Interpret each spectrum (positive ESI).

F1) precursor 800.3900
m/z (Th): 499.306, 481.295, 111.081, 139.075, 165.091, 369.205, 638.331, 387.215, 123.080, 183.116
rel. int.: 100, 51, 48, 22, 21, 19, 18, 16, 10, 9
Tentative composition C39H62NO14S+. Confidence 0.53. RT = 163 s

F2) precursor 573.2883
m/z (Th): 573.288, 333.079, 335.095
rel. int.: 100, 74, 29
Tentative composition C26H46NaO12+. Confidence 0.88. RT = 164 s

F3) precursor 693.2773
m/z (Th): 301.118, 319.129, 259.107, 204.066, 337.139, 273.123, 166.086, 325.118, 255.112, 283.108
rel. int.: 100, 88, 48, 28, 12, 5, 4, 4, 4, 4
Tentative composition C35H41N4O11+. Confidence 0.71. RT = 165 s

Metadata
Organism or sample type: Cucumis melo
MS platform: Q Exactive
Material: stem 5
Treatment: uninoculated control
Study: bacterized plants
Accession: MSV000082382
